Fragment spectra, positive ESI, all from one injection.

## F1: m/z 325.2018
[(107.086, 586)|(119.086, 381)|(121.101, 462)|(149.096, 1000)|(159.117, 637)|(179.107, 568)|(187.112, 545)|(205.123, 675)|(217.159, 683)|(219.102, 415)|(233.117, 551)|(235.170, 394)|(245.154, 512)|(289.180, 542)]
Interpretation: Ion C18H29O5+, likely [M+H]+ of C18H28O5; structure open. (p = 0.80). RT 3.7 min.
Peaks: m/z 289.180 C18H25O3+ loss of 2 H2O; m/z 245.154 C16H21O2+ loss of C2H8O3; m/z 235.170 C15H23O2+ loss of C3H6O3; m/z 217.159 C15H21O+ loss of C3H8O4; m/z 205.123 C13H17O2+ loss of C5H12O3; m/z 179.107 C11H15O2+ loss of C7H14O3; m/z 159.117 C12H15+ loss of C6H14O5; m/z 149.096 C10H13O+ loss of C8H16O4; m/z 121.101 C9H13+; m/z 119.086 C9H11+; m/z 107.086 C8H11+

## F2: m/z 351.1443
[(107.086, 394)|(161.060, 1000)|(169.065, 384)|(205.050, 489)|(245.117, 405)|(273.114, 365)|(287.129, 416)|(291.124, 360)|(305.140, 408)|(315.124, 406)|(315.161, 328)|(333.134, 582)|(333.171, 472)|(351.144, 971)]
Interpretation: Probably not a sample metabolite as such: calcium adduct ion, CaC15H28O5Na+. (p = 0.51). RT 3.7 min.

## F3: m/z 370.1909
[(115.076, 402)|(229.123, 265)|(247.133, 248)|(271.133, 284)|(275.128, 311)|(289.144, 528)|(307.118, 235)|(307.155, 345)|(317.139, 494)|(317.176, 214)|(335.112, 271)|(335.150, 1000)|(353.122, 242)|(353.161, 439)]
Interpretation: Probably not a sample metabolite as such: calcium adduct ion, CaC17H32NO5+. (p = 0.62). RT 3.8 min.

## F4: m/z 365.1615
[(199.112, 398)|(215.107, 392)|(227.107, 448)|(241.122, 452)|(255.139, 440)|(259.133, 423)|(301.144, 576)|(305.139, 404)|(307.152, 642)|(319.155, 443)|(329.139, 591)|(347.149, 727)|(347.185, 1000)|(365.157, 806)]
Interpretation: Ion C19H25O7+, likely [M+H]+ of C19H24O7; structure open. (p = 0.82). RT 3.8 min.
Peaks: m/z 365.157 C19H25O7+ precursor; m/z 347.149 C19H23O6+ loss of H2O; m/z 329.139 C19H21O5+ loss of 2 H2O; m/z 319.155 C18H23O5+ loss of CH2O2; m/z 305.139 C17H21O5+ loss of C2H4O2; m/z 301.144 C18H21O4+ loss of CH2O2 + H2O; m/z 259.133 C16H19O3+ loss of C3H6O4; m/z 255.139 C17H19O2+ loss of C2H6O5; m/z 227.107 C15H15O2+ loss of C4H10O5; m/z 215.107 C14H15O2+ loss of C5H10O5; m/z 199.112 C14H15O+ loss of C5H10O6

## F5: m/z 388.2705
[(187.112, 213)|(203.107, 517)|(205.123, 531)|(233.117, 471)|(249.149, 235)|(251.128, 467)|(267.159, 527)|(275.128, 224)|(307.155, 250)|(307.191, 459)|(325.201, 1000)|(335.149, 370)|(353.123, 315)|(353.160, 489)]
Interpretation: Ion C20H38NO6+, likely [M+NH4]+ of C20H34O6; structure open. Some main peaks are unassigned, so the spectrum may be mixed. RT 3.8 min.

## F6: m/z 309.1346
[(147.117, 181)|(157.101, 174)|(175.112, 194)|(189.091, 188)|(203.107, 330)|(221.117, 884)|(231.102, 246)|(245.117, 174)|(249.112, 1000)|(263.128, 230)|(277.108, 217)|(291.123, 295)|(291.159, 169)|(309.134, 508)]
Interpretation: Ion C16H21O6+, likely [M+H]+ of C16H20O6; structure open. (p = 0.80). RT 3.9 min.
Peaks: m/z 309.134 C16H21O6+ precursor; m/z 291.123 C16H19O5+ loss of H2O; m/z 277.108 C15H17O5+ loss of CH4O; m/z 263.128 C15H19O4+ loss of CH2O2; m/z 249.112 C14H17O4+ loss of C2H4O2; m/z 245.117 C15H17O3+ loss of CH2O2 + H2O; m/z 231.102 C14H15O3+ loss of C2H6O3; m/z 221.117 C13H17O3+ loss of C3H4O3; m/z 203.107 C13H15O2+ loss of C3H6O4; m/z 189.091 C12H13O2+ loss of C4H8O4; m/z 175.112 C12H15O+ loss of C4H6O5; m/z 157.101 C12H13+ loss of C4H8O6; m/z 147.117 C11H15+ loss of C5H6O6

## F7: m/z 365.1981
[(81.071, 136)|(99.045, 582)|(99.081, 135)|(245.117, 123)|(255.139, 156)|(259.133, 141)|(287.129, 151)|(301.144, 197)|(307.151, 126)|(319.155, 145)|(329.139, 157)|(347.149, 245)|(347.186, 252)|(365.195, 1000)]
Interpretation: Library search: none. No formula scored well. By mass alone: 99.081 C6H11O+, 99.045 C5H7O2+, 81.071 C6H9+. RT 3.9 min.

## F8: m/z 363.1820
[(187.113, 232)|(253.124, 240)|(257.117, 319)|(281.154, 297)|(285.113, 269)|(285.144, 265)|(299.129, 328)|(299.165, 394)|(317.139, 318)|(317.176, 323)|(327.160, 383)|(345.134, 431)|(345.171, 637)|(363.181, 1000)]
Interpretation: Ion C20H27O6+, likely [M+H]+ of C20H26O6; structure open. (p = 0.83). RT 3.9 min.
Peaks: m/z 363.181 C20H27O6+ precursor; m/z 345.171 C20H25O5+ loss of H2O; m/z 327.160 C20H23O4+ loss of 2 H2O; m/z 317.176 C19H25O4+ loss of CH2O2; m/z 317.139 C18H21O5+ loss of C2H6O; m/z 299.165 C19H23O3+ loss of CH2O2 + H2O; m/z 299.129 C18H19O4+ loss of C2H8O2; m/z 285.113 C17H17O4+ loss of C3H10O2; m/z 281.154 C19H21O2+ loss of CH6O4; m/z 257.117 C16H17O3+ loss of C4H10O3; m/z 253.124 C17H17O2+ loss of C3H10O4; m/z 187.113 C13H15O+ loss of C7H12O5

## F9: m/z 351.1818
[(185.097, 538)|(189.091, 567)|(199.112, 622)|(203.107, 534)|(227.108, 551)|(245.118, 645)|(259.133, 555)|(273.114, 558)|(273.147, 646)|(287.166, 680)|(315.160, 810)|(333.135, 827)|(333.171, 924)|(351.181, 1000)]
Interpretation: Ion C19H27O6+, likely [M+H]+ of C19H26O6; structure open. (p = 0.87). RT 4.0 min.
Peaks: m/z 351.181 C19H27O6+ precursor; m/z 333.171 C19H25O5+ loss of H2O; m/z 315.160 C19H23O4+ loss of 2 H2O; m/z 287.166 C18H23O3+ loss of CH2O2 + H2O; m/z 273.114 C16H17O4+ loss of C3H10O2; m/z 259.133 C16H19O3+ loss of C3H8O3; m/z 245.118 C15H17O3+ loss of C4H10O3; m/z 203.107 C13H15O2+ loss of C6H12O4; m/z 199.112 C14H15O+ loss of C5H12O5; m/z 189.091 C12H13O2+ loss of C7H14O4; m/z 185.097 C13H13O+ loss of C6H14O5

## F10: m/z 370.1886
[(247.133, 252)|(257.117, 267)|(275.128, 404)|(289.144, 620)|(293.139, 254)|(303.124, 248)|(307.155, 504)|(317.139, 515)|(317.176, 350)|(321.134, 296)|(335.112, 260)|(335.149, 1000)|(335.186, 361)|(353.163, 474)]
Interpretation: Probably not a sample metabolite as such: calcium adduct ion, CaC17H32NO5+. (p = 0.62). RT 4.0 min.

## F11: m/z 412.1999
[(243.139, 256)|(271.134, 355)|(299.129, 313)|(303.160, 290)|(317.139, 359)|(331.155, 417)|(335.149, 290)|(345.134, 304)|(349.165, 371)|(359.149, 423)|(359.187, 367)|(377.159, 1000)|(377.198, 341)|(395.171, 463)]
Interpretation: Ion C20H30NO8+, likely [M+NH4]+ of C20H26O8; structure open. (p = 0.90). RT 4.0 min.
Peaks: m/z 395.171 C20H27O8+ loss of NH3; m/z 377.159 C20H25O7+ loss of H2O + NH3; m/z 359.149 C20H23O6+ loss of 2 H2O + NH3; m/z 349.165 C19H25O6+ loss of CH5NO2; m/z 345.134 C19H21O6+ loss of CH9NO2; m/z 335.149 C18H23O6+ loss of C2H7NO2; m/z 331.155 C19H23O5+ loss of CH7NO3; m/z 317.139 C18H21O5+ loss of C2H9NO3; m/z 303.160 C18H23O4+ loss of C2H7NO4; m/z 299.129 C18H19O4+ loss of C2H11NO4; m/z 271.134 C17H19O3+ loss of C3H11NO5; m/z 243.139 C16H19O2+ loss of C4H11NO6

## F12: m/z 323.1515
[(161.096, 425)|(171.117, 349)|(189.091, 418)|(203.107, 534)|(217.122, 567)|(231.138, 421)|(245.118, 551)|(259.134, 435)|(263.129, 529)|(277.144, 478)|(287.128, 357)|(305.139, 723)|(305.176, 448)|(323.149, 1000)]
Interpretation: Ion C17H23O6+, likely [M+H]+ of C17H22O6; structure open. (p = 0.89). RT 4.0 min.
Peaks: m/z 323.149 C17H23O6+ precursor; m/z 305.139 C17H21O5+ loss of H2O; m/z 287.128 C17H19O4+ loss of 2 H2O; m/z 277.144 C16H21O4+ loss of CH2O2; m/z 263.129 C15H19O4+ loss of C2H4O2; m/z 259.134 C16H19O3+ loss of CH2O2 + H2O; m/z 245.118 C15H17O3+ loss of C2H6O3; m/z 231.138 C15H19O2+ loss of C2H4O4; m/z 217.122 C14H17O2+ loss of C3H6O4; m/z 203.107 C13H15O2+ loss of C4H8O4; m/z 189.091 C12H13O2+ loss of C5H10O4; m/z 171.117 C13H15+ loss of C4H8O6; m/z 161.096 C11H13O+ loss of C6H10O5

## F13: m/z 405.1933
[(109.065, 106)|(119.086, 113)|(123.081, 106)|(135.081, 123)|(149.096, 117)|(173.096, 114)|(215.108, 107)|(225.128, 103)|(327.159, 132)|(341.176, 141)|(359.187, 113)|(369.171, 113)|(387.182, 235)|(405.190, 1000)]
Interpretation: Tentative composition C22H29O7+. This scan alone may not settle the call. (p = 0.79). RT 4.0 min.
Peaks: m/z 405.190 C22H29O7+ precursor; m/z 387.182 C22H27O6+ loss of H2O; m/z 369.171 C22H25O5+ loss of 2 H2O; m/z 359.187 C21H27O5+ loss of CH2O2; m/z 341.176 C21H25O4+ loss of CH2O2 + H2O; m/z 327.159 C20H23O4+ loss of C2H6O3; m/z 225.128 C16H17O+ loss of C6H12O6; m/z 215.108 C14H15O2+ loss of C8H14O5; m/z 173.096 C12H13O+; m/z 149.096 C10H13O+; m/z 135.081 C9H11O+; m/z 123.081 C8H11O+; m/z 119.086 C9H11+; m/z 109.065 C7H9O+

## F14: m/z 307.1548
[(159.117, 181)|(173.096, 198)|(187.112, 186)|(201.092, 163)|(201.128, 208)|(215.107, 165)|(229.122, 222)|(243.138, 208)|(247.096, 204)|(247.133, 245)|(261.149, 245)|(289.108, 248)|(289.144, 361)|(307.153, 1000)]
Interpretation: Ion C17H23O5+, likely [M+H]+ of C17H22O5; structure open. (p = 0.71). RT 4.0 min.
Possible structures for C17H22O5 [M+H]+ (probability): Tenulin, CC1CC2OC(=O)C3(C)C2C(OC3(C)O)C2(C)C(=O)C=CC12 0.37; other 0.63
Peaks: m/z 307.153 C17H23O5+ precursor; m/z 289.144 C17H21O4+ loss of H2O; m/z 261.149 C16H21O3+ loss of CH2O2; m/z 247.133 C15H19O3+ loss of C2H4O2; m/z 247.096 C14H15O4+ loss of C3H8O; m/z 243.138 C16H19O2+ loss of CH2O2 + H2O; m/z 229.122 C15H17O2+ loss of C2H6O3; m/z 215.107 C14H15O2+ loss of C3H8O3; m/z 201.128 C14H17O+ loss of C3H6O4; m/z 201.092 C13H13O2+ loss of C4H10O3; m/z 187.112 C13H15O+ loss of C4H8O4; m/z 173.096 C12H13O+ loss of C5H10O4; m/z 159.117 C12H15+ loss of C5H8O5

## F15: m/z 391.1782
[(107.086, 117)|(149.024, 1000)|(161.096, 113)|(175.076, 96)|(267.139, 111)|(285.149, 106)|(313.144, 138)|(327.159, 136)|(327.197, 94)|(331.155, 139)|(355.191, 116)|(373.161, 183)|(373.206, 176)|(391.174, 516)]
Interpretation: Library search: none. No formula scored well. By mass alone: 107.086 C8H11+. RT 4.1 min.

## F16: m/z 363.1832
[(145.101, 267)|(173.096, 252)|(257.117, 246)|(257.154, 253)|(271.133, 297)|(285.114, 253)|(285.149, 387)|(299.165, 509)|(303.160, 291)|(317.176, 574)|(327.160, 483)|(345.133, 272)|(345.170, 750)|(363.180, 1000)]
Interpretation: Ion C20H27O6+, likely [M+H]+ of C20H26O6; structure open. (p = 0.84). RT 4.2 min.
Peaks: m/z 363.180 C20H27O6+ precursor; m/z 345.170 C20H25O5+ loss of H2O; m/z 327.160 C20H23O4+ loss of 2 H2O; m/z 317.176 C19H25O4+ loss of CH2O2; m/z 303.160 C18H23O4+ loss of C2H4O2; m/z 299.165 C19H23O3+ loss of CH2O2 + H2O; m/z 285.149 C18H21O3+ loss of C2H6O3; m/z 285.114 C17H17O4+ loss of C3H10O2; m/z 271.133 C17H19O3+ loss of C3H8O3; m/z 257.154 C17H21O2+ loss of C3H6O4; m/z 173.096 C12H13O+ loss of C8H14O5; m/z 145.101 C11H13+

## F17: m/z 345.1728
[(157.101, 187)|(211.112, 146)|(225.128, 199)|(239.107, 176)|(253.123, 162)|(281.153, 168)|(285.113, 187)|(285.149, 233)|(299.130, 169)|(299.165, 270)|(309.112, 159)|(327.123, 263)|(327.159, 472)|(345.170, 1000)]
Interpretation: Ion C16H26NO7+, likely [M+NH4]+ of C16H22O7; structure open. What was isolated is the M+1 isotope of that ion. (p = 0.78). RT 4.2 min.

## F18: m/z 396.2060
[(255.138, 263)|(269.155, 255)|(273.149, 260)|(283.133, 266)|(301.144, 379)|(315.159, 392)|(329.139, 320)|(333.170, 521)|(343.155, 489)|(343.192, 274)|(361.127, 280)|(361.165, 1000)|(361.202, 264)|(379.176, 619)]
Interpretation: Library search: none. No formula scored well. RT 4.2 min.

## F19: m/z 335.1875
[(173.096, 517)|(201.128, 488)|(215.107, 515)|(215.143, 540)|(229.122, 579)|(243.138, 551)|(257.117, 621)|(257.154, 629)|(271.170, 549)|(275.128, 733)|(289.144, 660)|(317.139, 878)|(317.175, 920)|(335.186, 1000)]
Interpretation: Probably not a sample metabolite as such: calcium adduct ion, CaC18H31O3+. (p = 0.65). RT 4.2 min.

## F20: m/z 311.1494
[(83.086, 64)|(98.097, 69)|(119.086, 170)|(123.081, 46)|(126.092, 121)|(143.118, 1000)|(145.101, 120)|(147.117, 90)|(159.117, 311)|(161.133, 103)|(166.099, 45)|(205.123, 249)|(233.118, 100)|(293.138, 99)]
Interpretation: Ion C16H23O6+, likely [M+H]+ of C16H22O6; structure open. Some main peaks are unassigned, so the spectrum may be mixed. RT 4.3 min.

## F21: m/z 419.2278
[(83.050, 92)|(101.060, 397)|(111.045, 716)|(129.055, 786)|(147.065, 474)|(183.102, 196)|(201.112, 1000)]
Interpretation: [M+H]+ of C20H34O9; best candidate, uncertain: (AA-BD)2 linear, O=C(O)CCCCC(=O)OCCCCOC(=O)CCCCC(=O)OCCCCO. Likely class: Hydroxy acids and derivatives. (p = 0.60). RT 4.3 min.
Possible structures for C20H34O9 [M+H]+ (probability): (AA-BD)2 linear, O=C(O)CCCCC(=O)OCCCCOC(=O)CCCCC(=O)OCCCCO 0.60; other 0.40
Peaks: m/z 201.112 C10H17O4+; m/z 183.102 C10H15O3+; m/z 147.065 C6H11O4+; m/z 129.055 C6H9O3+; m/z 111.045 C6H7O2+; m/z 101.060 C5H9O2+; m/z 83.050 C5H7O+

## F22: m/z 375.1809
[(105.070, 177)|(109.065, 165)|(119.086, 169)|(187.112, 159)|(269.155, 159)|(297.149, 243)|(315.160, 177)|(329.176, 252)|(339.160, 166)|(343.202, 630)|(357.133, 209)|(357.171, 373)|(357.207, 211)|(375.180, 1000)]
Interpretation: Ion C21H27O6+, likely [M+H]+ of C21H26O6; structure open. (p = 0.72). RT 4.4 min.
Possible structures for C21H26O6 [M+H]+ (probability): 2-Desmethylquassin, COC1=C(C)C2CC(=O)OC3CC4C(C)C=C(O)C(=O)C4(C)C(C1=O)C32C 0.12; other 0.88
Peaks: m/z 375.180 C21H27O6+ precursor; m/z 357.171 C21H25O5+ loss of H2O; m/z 339.160 C21H23O4+ loss of 2 H2O; m/z 329.176 C20H25O4+ loss of CH2O2; m/z 315.160 C19H23O4+ loss of C2H4O2; m/z 297.149 C19H21O3+ loss of C2H6O3; m/z 269.155 C18H21O2+ loss of C3H6O4; m/z 187.112 C13H15O+ loss of C8H12O5; m/z 119.086 C9H11+; m/z 109.065 C7H9O+; m/z 105.070 C8H9+

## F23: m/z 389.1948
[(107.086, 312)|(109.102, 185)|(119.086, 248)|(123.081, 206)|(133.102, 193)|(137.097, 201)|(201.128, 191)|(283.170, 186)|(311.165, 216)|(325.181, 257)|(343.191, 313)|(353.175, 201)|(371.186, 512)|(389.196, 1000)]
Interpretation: Tentative composition C22H29O6+. (p = 0.70). RT 4.4 min.
Peaks: m/z 389.196 C22H29O6+ precursor; m/z 371.186 C22H27O5+ loss of H2O; m/z 353.175 C22H25O4+ loss of 2 H2O; m/z 343.191 C21H27O4+ loss of CH2O2; m/z 325.181 C21H25O3+ loss of CH2O2 + H2O; m/z 311.165 C20H23O3+ loss of C2H6O3; m/z 283.170 C19H23O2+ loss of C3H6O4; m/z 201.128 C14H17O+ loss of C8H12O5; m/z 137.097 C9H13O+; m/z 133.102 C10H13+; m/z 123.081 C8H11O+; m/z 119.086 C9H11+; m/z 109.102 C8H13+; m/z 107.086 C8H11+

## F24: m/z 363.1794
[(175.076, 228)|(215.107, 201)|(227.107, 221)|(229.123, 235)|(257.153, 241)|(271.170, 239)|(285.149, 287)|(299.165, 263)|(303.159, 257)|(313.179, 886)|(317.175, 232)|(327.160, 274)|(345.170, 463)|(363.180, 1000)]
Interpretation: Ion C20H27O6+, likely [M+H]+ of C20H26O6; structure open. (p = 0.72). RT 4.4 min.
Peaks: m/z 363.180 C20H27O6+ precursor; m/z 345.170 C20H25O5+ loss of H2O; m/z 327.160 C20H23O4+ loss of 2 H2O; m/z 317.175 C19H25O4+ loss of CH2O2; m/z 303.159 C18H23O4+ loss of C2H4O2; m/z 299.165 C19H23O3+ loss of CH2O2 + H2O; m/z 285.149 C18H21O3+ loss of C2H6O3; m/z 271.170 C18H23O2+ loss of C2H4O4; m/z 229.123 C15H17O2+ loss of C5H10O4; m/z 227.107 C15H15O2+ loss of C5H12O4; m/z 215.107 C14H15O2+ loss of C6H12O4; m/z 175.076 C11H11O2+ loss of C9H16O4

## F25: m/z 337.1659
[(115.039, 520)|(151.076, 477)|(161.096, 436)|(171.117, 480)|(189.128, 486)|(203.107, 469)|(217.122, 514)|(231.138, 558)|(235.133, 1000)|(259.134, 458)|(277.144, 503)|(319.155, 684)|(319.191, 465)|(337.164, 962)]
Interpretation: Ion formula C18H25O6+; adduct and structure open. (p = 1.00). RT 4.4 min.
Peaks: m/z 337.164 C18H25O6+ precursor; m/z 319.155 C18H23O5+ loss of H2O; m/z 277.144 C16H21O4+ loss of C2H4O2; m/z 259.134 C16H19O3+ loss of C2H6O3; m/z 231.138 C15H19O2+ loss of C3H6O4; m/z 217.122 C14H17O2+ loss of C4H8O4; m/z 203.107 C13H15O2+ loss of C5H10O4; m/z 189.128 C13H17O+ loss of C5H8O5; m/z 171.117 C13H15+ loss of C5H10O6; m/z 161.096 C11H13O+ loss of C7H12O5; m/z 151.076 C9H11O2+ loss of C9H14O4; m/z 115.039 C5H7O3+

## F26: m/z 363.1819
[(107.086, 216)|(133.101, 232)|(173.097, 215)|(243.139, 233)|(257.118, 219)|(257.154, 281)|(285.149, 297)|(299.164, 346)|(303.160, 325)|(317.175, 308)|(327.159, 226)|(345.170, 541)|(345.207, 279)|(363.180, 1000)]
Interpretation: Ion C20H27O6+, likely [M+H]+ of C20H26O6; structure open. (p = 0.70). RT 4.4 min.
Peaks: m/z 363.180 C20H27O6+ precursor; m/z 345.170 C20H25O5+ loss of H2O; m/z 327.159 C20H23O4+ loss of 2 H2O; m/z 317.175 C19H25O4+ loss of CH2O2; m/z 303.160 C18H23O4+ loss of C2H4O2; m/z 299.164 C19H23O3+ loss of CH2O2 + H2O; m/z 285.149 C18H21O3+ loss of C2H6O3; m/z 257.154 C17H21O2+ loss of C3H6O4; m/z 257.118 C16H17O3+ loss of C4H10O3; m/z 243.139 C16H19O2+ loss of C4H8O4; m/z 173.097 C12H13O+ loss of C8H14O5; m/z 133.101 C10H13+; m/z 107.086 C8H11+

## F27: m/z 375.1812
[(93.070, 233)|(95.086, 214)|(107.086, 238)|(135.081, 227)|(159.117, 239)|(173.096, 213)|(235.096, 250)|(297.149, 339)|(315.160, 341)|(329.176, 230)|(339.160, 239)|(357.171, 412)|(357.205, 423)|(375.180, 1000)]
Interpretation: Ion formula C21H27O6+; adduct and structure open. (p = 1.00). RT 4.5 min.
Peaks: m/z 375.180 C21H27O6+ precursor; m/z 357.171 C21H25O5+ loss of H2O; m/z 339.160 C21H23O4+ loss of 2 H2O; m/z 329.176 C20H25O4+ loss of CH2O2; m/z 315.160 C19H23O4+ loss of C2H4O2; m/z 297.149 C19H21O3+ loss of C2H6O3; m/z 173.096 C12H13O+; m/z 159.117 C12H15+; m/z 135.081 C9H11O+; m/z 107.086 C8H11+; m/z 95.086 C7H11+; m/z 93.070 C7H9+

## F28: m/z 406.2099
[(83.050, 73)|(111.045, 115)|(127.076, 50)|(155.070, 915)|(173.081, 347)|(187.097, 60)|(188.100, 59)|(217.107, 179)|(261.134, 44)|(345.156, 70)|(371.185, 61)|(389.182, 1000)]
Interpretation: [M+NH4]+ of C18H28O9; best candidate, uncertain: 1,4,7,14,17-pentaoxacyclotricosane-8,13,18,23-tetrone, O=C1CCCCC(=O)OCCOC(=O)CCCCC(=O)OCCOCCO1. Likely class: Carboxylic acids and derivatives. (p = 0.62). RT 4.5 min.
Possible structures for C18H28O9 [M+NH4]+ (probability): 1,4,7,14,17-pentaoxacyclotricosane-8,13,18,23-tetrone, O=C1CCCCC(=O)OCCOC(=O)CCCCC(=O)OCCOCCO1 0.62; other 0.38
Peaks: m/z 389.182 C18H29O9+ loss of NH3; m/z 345.156 C16H25O8+ loss of C2H7NO; m/z 261.134 C12H21O6+ loss of C6H11NO3; m/z 217.107 C10H17O5+ loss of C8H15NO4; m/z 187.097 C9H15O4+; m/z 173.081 C8H13O4+; m/z 155.070 C8H11O3+; m/z 127.076 C7H11O2+; m/z 111.045 C6H7O2+; m/z 83.050 C5H7O+

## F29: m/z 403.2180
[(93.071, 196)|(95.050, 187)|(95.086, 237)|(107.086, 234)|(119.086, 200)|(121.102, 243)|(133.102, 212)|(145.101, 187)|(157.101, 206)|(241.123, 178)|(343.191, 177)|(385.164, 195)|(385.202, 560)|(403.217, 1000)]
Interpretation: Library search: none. No formula scored well. By mass alone: 157.101 C12H13+, 145.101 C11H13+, 133.102 C10H13+, 121.102 C9H13+, 119.086 C9H11+, 107.086 C8H11+, 95.086 C7H11+, 95.050 C6H7O+, 93.071 C7H9+. RT 4.6 min.

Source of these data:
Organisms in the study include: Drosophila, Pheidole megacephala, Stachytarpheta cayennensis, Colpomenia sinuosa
Acquired on: Q Exactive
Latitude and longitude as deposited: 21.59 N, 157.96 W
Method: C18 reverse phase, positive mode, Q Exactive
Material: seawater dissolved organic matter
Extract: methanol (100%)
Dataset: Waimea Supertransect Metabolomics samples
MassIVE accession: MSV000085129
